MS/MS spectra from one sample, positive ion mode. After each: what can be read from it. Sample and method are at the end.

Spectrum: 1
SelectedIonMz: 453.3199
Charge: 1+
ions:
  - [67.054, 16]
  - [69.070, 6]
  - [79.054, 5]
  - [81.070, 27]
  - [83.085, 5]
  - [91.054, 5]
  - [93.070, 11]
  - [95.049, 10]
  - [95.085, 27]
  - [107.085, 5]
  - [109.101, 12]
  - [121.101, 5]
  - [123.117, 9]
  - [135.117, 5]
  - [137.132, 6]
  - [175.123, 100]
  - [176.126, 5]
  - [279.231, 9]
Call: Tentative composition C26H45O6+. Another ion of the same compound would help confirm this. Some main peaks are unassigned, so the spectrum may be mixed. tR 375 s.

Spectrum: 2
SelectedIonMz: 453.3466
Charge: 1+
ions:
  - [57.070, 8, "C4H9+"]
  - [67.054, 17, "C5H7+"]
  - [69.070, 7, "C5H9+"]
  - [71.085, 6, "C5H11+"]
  - [81.070, 26, "C6H9+"]
  - [83.085, 7, "C6H11+"]
  - [85.101, 5, "C6H13+"]
  - [93.070, 7, "C7H9+"]
  - [95.049, 9, "C6H7O+"]
  - [95.085, 27, "C7H11+"]
  - [109.101, 12, "C8H13+"]
  - [121.101, 5, "C9H13+"]
  - [123.117, 9, "C9H15+"]
  - [137.132, 6, "C10H17+"]
  - [175.123, 100, "C11H15N2+"]
  - [176.127, 6]
  - [279.232, 9, "C18H31O2+"]
  - [313.273, 51]
Call: Tentative composition C29H45N2O2+. A better scan would help confirm this. Estimated probability 0.80. tR 377 s.

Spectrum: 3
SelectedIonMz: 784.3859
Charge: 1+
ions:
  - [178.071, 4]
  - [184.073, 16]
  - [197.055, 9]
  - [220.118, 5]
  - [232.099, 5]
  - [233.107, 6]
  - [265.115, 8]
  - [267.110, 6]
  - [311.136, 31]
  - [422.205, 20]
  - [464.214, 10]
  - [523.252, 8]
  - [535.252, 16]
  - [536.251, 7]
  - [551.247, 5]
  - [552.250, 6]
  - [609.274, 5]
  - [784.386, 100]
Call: No confident match or formula. tR 377 s.

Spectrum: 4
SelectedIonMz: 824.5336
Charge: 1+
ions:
  - [69.033, 27, "C4H5O+"]
  - [69.070, 40, "C5H9+"]
  - [95.085, 28, "C7H11+"]
  - [97.101, 27, "C7H13+"]
  - [107.085, 26, "C8H11+"]
  - [109.101, 79, "C8H13+"]
  - [121.101, 81, "C9H13+"]
  - [135.117, 24, "C10H15+"]
  - [137.096, 40, "C9H13O+"]
  - [147.117, 100, "C11H15+"]
  - [149.132, 27, "C11H17+"]
  - [159.116, 32, "C12H15+"]
  - [161.132, 38, "C12H17+"]
  - [173.132, 31, "C13H17+"]
  - [177.127, 41, "C12H17O+"]
  - [187.148, 41, "C14H19+"]
  - [229.194, 45, "C17H25+"]
  - [257.189, 42, "C18H25O+"]
Call: [M+NH4]+ of C41H74O15; a weak lead is CCC(C)CC(C)CC(C)C(OC1OC(CO)C(O)C(O)C1O)C(C)C=C(C)C(O)C(C)C=C(C)C(O)C(C)C=C(C)C(=O)OCC(O)C(O)C(O)C(O)CO or something close to it. Likely class: Prenol lipids. Estimated probability 0.51. tR 378 s.

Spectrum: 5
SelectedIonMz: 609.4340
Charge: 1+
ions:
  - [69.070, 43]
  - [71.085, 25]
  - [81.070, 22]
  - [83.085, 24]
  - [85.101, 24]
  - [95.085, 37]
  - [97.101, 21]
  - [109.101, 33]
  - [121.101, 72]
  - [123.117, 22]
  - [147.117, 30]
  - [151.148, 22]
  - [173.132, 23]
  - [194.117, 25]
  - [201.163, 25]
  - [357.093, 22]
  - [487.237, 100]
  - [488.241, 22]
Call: Low-mass fragments fit 173.132 C13H17+, 151.148 C11H19+, 147.117 C11H15+, 123.117 C9H15+, 121.101 C9H13+, 109.101 C8H13+, 97.101 C7H13+, 95.085 C7H11+, 85.101 C6H13+, 83.085 C6H11+, 81.070 C6H9+, 71.085 C5H11+, 69.070 C5H9+. tR 379 s.

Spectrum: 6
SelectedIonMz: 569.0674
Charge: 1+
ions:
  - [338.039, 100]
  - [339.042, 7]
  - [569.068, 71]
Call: Formula candidates: C28H18NaO12+, score 0.61. Top candidate: [M+Na]+ of C28H18O12. tR 380 s.

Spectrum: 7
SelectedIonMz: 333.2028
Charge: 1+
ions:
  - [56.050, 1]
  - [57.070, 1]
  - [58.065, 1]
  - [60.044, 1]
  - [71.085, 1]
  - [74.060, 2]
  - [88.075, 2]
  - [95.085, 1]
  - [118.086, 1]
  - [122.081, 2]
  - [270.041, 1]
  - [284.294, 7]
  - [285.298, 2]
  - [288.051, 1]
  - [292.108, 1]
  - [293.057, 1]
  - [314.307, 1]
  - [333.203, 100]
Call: Tentative composition C18H30NaO4+. A better scan would help confirm this. tR 381 s.

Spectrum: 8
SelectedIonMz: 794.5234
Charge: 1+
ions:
  - [69.070, 41, "C5H9+"]
  - [83.085, 24, "C6H11+"]
  - [95.085, 25, "C7H11+"]
  - [97.101, 24, "C7H13+"]
  - [107.085, 24, "C8H11+"]
  - [109.101, 74, "C8H13+"]
  - [121.101, 74, "C9H13+"]
  - [123.117, 23, "C9H15+"]
  - [137.096, 29, "C9H13O+"]
  - [147.116, 100, "C11H15+"]
  - [149.132, 25, "C11H17+"]
  - [159.116, 29, "C12H15+"]
  - [161.132, 33, "C12H17+"]
  - [173.132, 28, "C13H17+"]
  - [177.127, 42, "C12H17O+"]
  - [187.148, 28, "C14H19+"]
  - [229.194, 29, "C17H25+"]
  - [257.189, 36, "C18H25O+"]
Call: [M+NH4]+ of C40H72O14; a weak lead is Roselipin 1B, CCC(C)CC(C)CC(C)C(OC1OC(CO)C(O)C(O)C1O)C(C)C=C(C)C(O)C(C)C=C(C)C(O)C(C)C=C(C)C(=O)OCC(O)C(O)C(O)CO or something close to it. Likely class: Prenol lipids. Estimated probability 0.51. tR 383 s.
Chance of each structure for C40H72O14 [M+NH4]+: Roselipin 1B, CCC(C)CC(C)CC(C)C(OC1OC(CO)C(O)C(O)C1O)C(C)C=C(C)C(O)C(C)C=C(C)C(O)C(C)C=C(C)C(=O)OCC(O)C(O)C(O)CO, p=0.35; CCC(C)CC(C)CC(C)C(OC1OC(CO)C(O)C(O)C1O)C(C)C=C(C)CC(C)(O)C=C(C)C(O)C(C)C=C(C)C(=O)OCC(O)C(O)C(O)CO, p=0.04; not listed, p=0.61

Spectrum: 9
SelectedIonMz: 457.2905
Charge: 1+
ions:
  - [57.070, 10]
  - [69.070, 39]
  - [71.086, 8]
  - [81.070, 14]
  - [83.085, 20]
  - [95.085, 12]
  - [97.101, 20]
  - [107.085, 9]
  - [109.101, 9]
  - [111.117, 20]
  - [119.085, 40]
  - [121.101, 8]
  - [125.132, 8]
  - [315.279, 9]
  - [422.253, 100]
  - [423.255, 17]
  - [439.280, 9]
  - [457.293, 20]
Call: Precursor loses H2O + NH3 to 422.253. Low-mass fragments fit 125.132 C9H17+, 121.101 C9H13+, 119.085 C9H11+, 111.117 C8H15+, 109.101 C8H13+, 107.085 C8H11+, 97.101 C7H13+, 95.085 C7H11+, 83.085 C6H11+, 81.070 C6H9+, 71.086 C5H11+, 69.070 C5H9+, 57.070 C4H9+. Formula candidates: C23H41N2O7+, score 0.49. tR 383 s.

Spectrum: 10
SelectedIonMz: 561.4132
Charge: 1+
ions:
  - [57.070, 26, "C4H9+"]
  - [69.070, 38, "C5H9+"]
  - [71.085, 23, "C5H11+"]
  - [83.085, 23, "C6H11+"]
  - [109.101, 25, "C8H13+"]
  - [113.059, 28, "C6H9O2+"]
  - [121.101, 35, "C9H13+"]
  - [133.101, 26, "C10H13+"]
  - [147.116, 38, "C11H15+"]
  - [159.116, 59, "C12H15+"]
  - [161.132, 30, "C12H17+"]
  - [173.132, 100, "C13H17+"]
  - [187.148, 50, "C14H19+"]
  - [201.163, 34, "C15H21+"]
  - [299.273, 47, "C22H35+"]
  - [313.288, 26, "C23H37+"]
  - [314.296, 30, "C23H38+•"]
  - [409.346, 27, "C29H45O+"]
Call: Ion C34H57O6+, likely [M+H]+ of C34H56O6; structure open. Estimated probability 0.79. tR 385 s.

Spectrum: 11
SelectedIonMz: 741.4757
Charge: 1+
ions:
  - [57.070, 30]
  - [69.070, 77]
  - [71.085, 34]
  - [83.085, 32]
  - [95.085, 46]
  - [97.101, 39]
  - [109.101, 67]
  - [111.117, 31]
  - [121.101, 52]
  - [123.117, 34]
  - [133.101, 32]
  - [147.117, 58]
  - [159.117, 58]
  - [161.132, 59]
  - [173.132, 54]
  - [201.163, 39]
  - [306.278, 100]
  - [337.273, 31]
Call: Low-mass fragments fit 173.132 C13H17+, 161.132 C12H17+, 159.117 C12H15+, 147.117 C11H15+, 133.101 C10H13+, 123.117 C9H15+, 121.101 C9H13+, 111.117 C8H15+, 109.101 C8H13+, 97.101 C7H13+, 95.085 C7H11+, 83.085 C6H11+, 71.085 C5H11+, 69.070 C5H9+, 57.070 C4H9+. tR 385 s.

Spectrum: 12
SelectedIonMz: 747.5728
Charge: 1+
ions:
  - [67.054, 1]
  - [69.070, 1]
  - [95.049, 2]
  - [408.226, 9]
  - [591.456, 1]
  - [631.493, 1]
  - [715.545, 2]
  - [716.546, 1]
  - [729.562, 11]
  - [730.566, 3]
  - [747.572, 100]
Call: Precursor loses H2O to 729.562. Low-mass fragments fit 95.049 C6H7O+, 67.054 C5H7+. tR 385 s.

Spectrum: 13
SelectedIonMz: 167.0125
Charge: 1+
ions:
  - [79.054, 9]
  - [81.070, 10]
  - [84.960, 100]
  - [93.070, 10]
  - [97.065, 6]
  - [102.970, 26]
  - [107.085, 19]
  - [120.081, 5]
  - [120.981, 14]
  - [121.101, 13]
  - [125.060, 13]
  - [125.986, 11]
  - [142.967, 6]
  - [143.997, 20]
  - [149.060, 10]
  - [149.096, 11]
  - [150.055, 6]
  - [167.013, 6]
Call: Likely calcium adduct ion: CaC5H7N2O2+. Estimated probability 0.54. tR 385 s.

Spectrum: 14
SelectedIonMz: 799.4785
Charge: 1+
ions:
  - [95.010, 6, "C3H4NaO2+"]
  - [96.018, 7]
  - [112.013, 5]
  - [113.021, 13, "C3H6NaO3+"]
  - [169.047, 11, "C6H10NaO4+"]
  - [185.042, 16, "C6H10NaO5+"]
  - [186.050, 5]
  - [201.037, 38, "C6H10NaO6+"]
  - [202.044, 7]
  - [203.052, 5, "C6H12NaO6+"]
  - [270.107, 8]
  - [311.136, 9]
  - [453.281, 26, "C23H42NaO7+"]
  - [454.286, 6]
  - [550.272, 5]
  - [551.354, 10, "C29H52NaO8+"]
  - [637.426, 6, "C34H62NaO9+"]
  - [799.490, 100]
Call: Tentative composition C40H72NaO14+. Estimated probability 0.56. tR 387 s.
Chance of each structure for C40H72O14 [M+Na]+: Roselipin 1B, CCC(C)CC(C)CC(C)C(OC1OC(CO)C(O)C(O)C1O)C(C)C=C(C)C(O)C(C)C=C(C)C(O)C(C)C=C(C)C(=O)OCC(O)C(O)C(O)CO, p=0.27; CCC(C)CC(C)CC(C)C(OC1OC(CO)C(O)C(O)C1O)C(C)C=C(C)CC(C)(O)C=C(C)C(O)C(C)C=C(C)C(=O)OCC(O)C(O)C(O)CO, p=0.03; not listed, p=0.70

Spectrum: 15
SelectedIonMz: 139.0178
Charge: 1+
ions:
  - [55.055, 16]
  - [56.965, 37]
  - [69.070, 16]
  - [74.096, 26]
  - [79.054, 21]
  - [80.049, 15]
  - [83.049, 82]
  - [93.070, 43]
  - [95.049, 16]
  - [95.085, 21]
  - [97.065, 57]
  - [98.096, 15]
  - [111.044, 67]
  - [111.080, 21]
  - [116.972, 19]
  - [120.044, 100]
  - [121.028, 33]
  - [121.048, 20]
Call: Likely calcium adduct ion: CaC4H7N2O+. A better scan would help confirm this. Estimated probability 0.77. tR 387 s.

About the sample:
Species named by the depositors: Alternaria
Instrument: Q Exactive
Preparation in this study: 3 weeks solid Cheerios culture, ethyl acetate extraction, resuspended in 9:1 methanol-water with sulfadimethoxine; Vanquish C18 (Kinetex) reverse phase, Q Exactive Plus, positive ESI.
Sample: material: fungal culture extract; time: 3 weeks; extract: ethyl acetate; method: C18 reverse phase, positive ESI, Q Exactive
Title: Chemical and Genetic Fungal Diversity
